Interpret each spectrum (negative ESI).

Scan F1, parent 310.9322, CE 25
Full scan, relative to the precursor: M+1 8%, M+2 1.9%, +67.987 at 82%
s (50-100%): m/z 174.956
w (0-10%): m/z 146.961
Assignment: Reads as inorganic or metal-containing ion. Retention 407 s.

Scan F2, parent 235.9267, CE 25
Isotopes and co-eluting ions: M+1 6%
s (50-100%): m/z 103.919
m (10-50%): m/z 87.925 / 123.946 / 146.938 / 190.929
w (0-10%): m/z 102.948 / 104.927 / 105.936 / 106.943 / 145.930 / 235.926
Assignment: Reads as inorganic or metal-containing ion. Retention 408 s.

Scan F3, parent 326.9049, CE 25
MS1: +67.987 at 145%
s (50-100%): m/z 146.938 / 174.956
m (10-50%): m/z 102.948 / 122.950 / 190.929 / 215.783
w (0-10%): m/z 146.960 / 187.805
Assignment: Reads as inorganic or metal-containing ion. Retention 412 s.

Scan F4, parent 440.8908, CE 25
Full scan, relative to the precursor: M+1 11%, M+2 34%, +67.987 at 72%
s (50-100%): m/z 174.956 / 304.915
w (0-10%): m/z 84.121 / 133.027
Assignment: Reads as inorganic or metal-containing ion. Retention 407 s.

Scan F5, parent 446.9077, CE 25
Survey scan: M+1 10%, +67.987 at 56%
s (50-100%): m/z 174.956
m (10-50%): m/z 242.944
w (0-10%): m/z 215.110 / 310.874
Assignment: Reads as inorganic or metal-containing ion. Retention 411 s.

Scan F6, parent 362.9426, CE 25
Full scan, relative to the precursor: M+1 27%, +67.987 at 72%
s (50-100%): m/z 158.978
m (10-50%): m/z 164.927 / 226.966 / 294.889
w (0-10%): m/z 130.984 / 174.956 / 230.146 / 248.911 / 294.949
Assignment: Reads as inorganic or metal-containing ion. Retention 409 s.

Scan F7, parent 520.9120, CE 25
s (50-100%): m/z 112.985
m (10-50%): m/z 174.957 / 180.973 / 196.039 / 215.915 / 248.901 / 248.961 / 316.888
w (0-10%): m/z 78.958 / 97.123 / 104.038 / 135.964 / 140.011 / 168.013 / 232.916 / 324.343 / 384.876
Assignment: Reads as inorganic or metal-containing ion. The spectrum may be mixed. Retention 412 s.

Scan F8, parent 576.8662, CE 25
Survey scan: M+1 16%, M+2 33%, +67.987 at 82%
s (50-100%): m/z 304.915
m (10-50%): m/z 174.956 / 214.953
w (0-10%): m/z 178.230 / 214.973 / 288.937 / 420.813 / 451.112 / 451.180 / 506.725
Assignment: Reads as inorganic or metal-containing ion. Retention 408 s.

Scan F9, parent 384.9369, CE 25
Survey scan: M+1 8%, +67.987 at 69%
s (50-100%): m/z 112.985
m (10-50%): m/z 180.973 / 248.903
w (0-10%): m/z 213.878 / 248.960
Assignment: Reads as inorganic or metal-containing ion. Retention 409 s.

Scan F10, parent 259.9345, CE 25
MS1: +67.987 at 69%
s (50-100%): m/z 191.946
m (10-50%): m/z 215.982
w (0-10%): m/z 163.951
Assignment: Reads as inorganic or metal-containing ion. A better scan would help confirm this. Retention 409 s.

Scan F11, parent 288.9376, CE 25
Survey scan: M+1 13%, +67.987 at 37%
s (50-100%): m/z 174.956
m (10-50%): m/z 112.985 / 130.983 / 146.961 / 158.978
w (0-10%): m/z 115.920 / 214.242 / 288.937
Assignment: Reads as inorganic or metal-containing ion. Retention 412 s.

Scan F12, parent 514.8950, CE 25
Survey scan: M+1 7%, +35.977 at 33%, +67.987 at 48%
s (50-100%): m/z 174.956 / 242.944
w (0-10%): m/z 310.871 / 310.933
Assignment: Reads as inorganic or metal-containing ion. Retention 406 s.

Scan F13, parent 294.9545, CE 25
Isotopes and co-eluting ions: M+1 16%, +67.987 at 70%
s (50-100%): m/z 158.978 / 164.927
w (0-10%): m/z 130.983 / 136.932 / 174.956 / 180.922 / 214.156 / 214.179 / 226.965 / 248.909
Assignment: Reads as inorganic or metal-containing ion. Retention 412 s.

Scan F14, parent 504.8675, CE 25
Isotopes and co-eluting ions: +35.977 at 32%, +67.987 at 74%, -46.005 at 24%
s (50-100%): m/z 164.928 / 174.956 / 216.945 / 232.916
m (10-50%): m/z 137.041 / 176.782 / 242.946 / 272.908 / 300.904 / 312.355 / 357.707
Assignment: Reads as inorganic or metal-containing ion. Retention 411 s.

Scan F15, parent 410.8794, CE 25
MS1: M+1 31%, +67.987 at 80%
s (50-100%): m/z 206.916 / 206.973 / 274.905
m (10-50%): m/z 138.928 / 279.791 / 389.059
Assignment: Reads as inorganic or metal-containing ion. Retention 408 s.

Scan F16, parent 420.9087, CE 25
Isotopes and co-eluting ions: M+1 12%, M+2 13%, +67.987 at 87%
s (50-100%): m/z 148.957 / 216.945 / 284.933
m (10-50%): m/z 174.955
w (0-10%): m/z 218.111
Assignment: Reads as inorganic or metal-containing ion. Retention 407 s.

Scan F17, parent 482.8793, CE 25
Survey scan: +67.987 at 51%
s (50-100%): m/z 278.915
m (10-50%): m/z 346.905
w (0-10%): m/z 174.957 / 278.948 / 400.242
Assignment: Reads as inorganic or metal-containing ion. A better scan would help confirm this. Retention 407 s.

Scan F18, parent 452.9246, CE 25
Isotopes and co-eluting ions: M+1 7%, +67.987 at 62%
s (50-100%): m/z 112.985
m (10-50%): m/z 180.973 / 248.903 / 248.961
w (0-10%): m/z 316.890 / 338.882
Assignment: Reads as inorganic or metal-containing ion. Retention 407 s.

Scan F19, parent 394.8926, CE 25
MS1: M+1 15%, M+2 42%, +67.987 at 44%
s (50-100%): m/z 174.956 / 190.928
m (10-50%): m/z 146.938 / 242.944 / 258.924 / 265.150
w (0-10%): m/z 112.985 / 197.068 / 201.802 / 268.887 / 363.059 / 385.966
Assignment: Reads as inorganic or metal-containing ion. Retention 411 s.

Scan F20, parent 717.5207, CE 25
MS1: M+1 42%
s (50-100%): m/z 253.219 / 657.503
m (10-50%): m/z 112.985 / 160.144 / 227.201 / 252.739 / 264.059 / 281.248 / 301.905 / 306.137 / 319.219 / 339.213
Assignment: The ion is C38H74N2O8P-. A better scan would help confirm this. Retention 412 s.

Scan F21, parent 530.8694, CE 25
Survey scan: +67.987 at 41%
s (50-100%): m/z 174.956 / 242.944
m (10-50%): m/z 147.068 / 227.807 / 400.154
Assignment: Reads as inorganic or metal-containing ion. Retention 410 s.

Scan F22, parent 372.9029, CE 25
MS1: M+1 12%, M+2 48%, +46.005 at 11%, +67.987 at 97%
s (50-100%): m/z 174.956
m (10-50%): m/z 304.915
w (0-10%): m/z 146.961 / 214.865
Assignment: Reads as inorganic or metal-containing ion. Retention 407 s.

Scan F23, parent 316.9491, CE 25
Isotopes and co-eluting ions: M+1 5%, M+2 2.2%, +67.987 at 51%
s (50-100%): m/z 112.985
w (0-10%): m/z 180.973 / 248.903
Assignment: Reads as inorganic or metal-containing ion. Retention 406 s.

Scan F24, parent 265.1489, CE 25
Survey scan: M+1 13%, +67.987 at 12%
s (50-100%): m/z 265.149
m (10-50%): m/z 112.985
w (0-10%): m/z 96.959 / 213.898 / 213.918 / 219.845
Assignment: Tentative composition C12H25O4S-. Retention 408 s.

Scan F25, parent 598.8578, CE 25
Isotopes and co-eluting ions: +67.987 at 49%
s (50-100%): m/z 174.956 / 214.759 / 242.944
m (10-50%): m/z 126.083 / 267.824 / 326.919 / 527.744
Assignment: Reads as inorganic or metal-containing ion. Retention 409 s.

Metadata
Species: Homo sapiens
Instrument: ABI Sciex 6600 TripleTOF
Study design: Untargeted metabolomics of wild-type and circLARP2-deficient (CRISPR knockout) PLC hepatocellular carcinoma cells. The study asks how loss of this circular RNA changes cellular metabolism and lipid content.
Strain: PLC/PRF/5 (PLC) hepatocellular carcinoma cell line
Genotype: circLARP2 knockout
Material: Cultured cells
This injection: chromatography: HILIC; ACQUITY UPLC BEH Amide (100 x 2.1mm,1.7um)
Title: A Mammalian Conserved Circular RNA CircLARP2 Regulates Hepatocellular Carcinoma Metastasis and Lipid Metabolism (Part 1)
